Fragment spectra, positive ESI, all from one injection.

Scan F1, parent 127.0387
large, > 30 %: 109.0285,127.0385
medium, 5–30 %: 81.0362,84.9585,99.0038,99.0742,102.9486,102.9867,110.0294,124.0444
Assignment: The ion is C6H7O3+. It comes off at 1.2 min.

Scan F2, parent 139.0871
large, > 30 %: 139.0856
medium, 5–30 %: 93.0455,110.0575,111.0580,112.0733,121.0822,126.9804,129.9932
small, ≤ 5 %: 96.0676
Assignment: Ion formula probably C7H11N2O+. A better scan would help confirm this. It comes off at 2.1 min.

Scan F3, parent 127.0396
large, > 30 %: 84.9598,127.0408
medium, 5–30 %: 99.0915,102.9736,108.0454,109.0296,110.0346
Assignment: Precursor loses H2O to 109.0296. It comes off at 1.8 min.

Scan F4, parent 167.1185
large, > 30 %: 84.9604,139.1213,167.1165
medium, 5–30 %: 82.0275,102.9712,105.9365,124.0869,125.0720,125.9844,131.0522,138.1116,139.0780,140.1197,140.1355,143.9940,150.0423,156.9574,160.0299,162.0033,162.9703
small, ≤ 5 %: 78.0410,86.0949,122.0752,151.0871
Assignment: Ion formula probably C9H15N2O+. A better scan would help confirm this. It comes off at 2.7 min.

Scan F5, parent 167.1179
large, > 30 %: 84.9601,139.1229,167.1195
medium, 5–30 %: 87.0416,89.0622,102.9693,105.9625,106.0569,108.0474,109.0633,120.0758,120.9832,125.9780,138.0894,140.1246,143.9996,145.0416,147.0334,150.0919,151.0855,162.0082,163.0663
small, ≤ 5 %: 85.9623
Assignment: Precursor loses CO to 139.1229. Fragments with one fitting formula: 150.0919 C9H12NO+, 139.1229 C8H15N2+. It comes off at 2.1 min.

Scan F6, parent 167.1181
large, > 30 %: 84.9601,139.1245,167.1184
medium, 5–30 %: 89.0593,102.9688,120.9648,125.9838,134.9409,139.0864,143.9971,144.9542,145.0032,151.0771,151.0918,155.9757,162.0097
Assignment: Ion formula probably C9H15N2O+. A better scan would help confirm this. It comes off at 0.8 min.

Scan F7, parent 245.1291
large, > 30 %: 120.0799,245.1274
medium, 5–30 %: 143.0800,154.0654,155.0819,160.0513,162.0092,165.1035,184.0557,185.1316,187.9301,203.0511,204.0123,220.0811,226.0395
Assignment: The ion is C14H17N2O2+. A better scan would help confirm this. It comes off at 1.3 min.

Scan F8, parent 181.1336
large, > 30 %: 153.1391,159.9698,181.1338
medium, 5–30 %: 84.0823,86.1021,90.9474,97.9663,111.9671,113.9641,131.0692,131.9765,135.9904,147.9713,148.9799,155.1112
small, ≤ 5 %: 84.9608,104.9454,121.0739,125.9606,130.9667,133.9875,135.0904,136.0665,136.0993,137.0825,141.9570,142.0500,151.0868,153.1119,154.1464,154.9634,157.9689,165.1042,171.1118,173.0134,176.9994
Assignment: C10H17N2O+; most likely C10H16N2O as [M+H]+. No structure assigned. It comes off at 0.8 min.

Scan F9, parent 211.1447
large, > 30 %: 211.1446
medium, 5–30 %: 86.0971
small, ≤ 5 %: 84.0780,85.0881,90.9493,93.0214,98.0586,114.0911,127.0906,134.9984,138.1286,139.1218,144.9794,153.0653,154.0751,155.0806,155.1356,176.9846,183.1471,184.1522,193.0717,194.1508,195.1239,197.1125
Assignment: [M+H]+ of C11H18N2O2; a weak lead is Cyclo(proline-leucine), CC(C)CC1NC(=O)C2CCCN2C1=O or something close to it. Class: Carboxylic acids and derivatives. (p = 0.61). It comes off at 2.7 min.
Chance of each structure for C11H18N2O2 [M+H]+: Cyclo(proline-leucine), CC(C)CC1NC(=O)C2CCCN2C1=O (0.44); CCCCC1NC(=O)C2CCCN2C1=O (0.16); none of these (0.40)
Peak assignments: 86.0971: C5H12N+; 93.0214: C5H3NO+•; 98.0586: C5H8NO+; 114.0911: C6H12NO+; 139.1218: C8H15N2+; 153.0653: C7H9N2O2+; 211.1446: C11H19N2O2+ (precursor)

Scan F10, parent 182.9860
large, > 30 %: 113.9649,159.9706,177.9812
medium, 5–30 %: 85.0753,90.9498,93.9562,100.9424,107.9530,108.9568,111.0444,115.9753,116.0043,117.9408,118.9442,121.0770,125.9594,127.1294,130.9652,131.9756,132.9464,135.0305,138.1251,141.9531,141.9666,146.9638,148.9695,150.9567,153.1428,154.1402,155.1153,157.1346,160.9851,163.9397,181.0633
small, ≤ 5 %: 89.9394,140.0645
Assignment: Reads as inorganic or metal-containing ion. A better scan would help confirm this. (p = 0.78). It comes off at 0.6 min.

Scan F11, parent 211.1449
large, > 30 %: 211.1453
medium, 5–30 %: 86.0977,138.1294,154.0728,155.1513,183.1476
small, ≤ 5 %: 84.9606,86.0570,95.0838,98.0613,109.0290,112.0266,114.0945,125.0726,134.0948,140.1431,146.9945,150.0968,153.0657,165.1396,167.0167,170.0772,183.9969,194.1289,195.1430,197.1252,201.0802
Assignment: [M+H]+ of C11H18N2O2; a weak lead is Cyclo(proline-leucine), CC(C)CC1NC(=O)C2CCCN2C1=O or something close to it. It comes off at 1.5 min.

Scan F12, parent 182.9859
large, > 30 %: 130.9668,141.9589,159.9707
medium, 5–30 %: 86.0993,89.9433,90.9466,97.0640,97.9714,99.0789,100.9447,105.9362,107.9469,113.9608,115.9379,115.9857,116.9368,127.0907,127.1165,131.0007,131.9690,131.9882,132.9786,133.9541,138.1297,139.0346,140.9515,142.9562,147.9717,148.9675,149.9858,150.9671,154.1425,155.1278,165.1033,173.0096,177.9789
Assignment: Ion formula probably C9H4NaOS+. A better scan would help confirm this. Much of the strong signal is not assigned to this ion. It comes off at 1.4 min.

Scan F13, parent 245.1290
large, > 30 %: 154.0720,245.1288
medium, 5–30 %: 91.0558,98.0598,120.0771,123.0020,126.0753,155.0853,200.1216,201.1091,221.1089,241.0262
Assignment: [M+H]+ of C14H16N2O2; a weak lead is cyclo(L-Phe-D-Pro), O=C1NC(Cc2ccccc2)C(=O)N2CCCC12 or something close to it. It comes off at 1.8 min.

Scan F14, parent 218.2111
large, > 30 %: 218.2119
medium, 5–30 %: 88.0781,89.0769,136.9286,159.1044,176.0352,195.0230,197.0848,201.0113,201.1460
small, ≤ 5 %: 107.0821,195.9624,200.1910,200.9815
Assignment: Ion formula probably C12H28NO2+. A better scan would help confirm this. It comes off at 2.7 min.

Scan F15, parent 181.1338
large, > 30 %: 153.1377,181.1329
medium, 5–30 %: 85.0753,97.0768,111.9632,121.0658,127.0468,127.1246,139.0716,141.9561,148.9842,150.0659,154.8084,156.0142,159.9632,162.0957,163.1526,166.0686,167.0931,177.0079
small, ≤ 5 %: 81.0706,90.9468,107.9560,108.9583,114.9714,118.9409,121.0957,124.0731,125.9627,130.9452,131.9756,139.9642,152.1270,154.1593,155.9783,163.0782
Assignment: C10H17N2O+; most likely C10H16N2O as [M+H]+. No structure assigned. (p = 0.86). It comes off at 2.5 min.
Peak assignments: 81.0706: C6H9+; 85.0753: C4H9N2+; 97.0768: C5H9N2+; 153.1377: C9H17N2+; 181.1329: C10H17N2O+ (precursor)

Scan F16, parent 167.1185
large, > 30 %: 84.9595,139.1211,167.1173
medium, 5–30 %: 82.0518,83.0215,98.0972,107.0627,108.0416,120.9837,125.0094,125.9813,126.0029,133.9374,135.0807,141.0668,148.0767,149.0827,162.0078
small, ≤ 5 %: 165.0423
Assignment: Ion formula probably C9H15N2O+. A better scan would help confirm this. It comes off at 1.5 min.

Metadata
MS platform: maXis
Sample: method: C18 reverse phase, positive ESI, maXis Impact HD; run type: blank
Title: HMP cultures full set
Keywords: bacteria, cultures, gut
Repository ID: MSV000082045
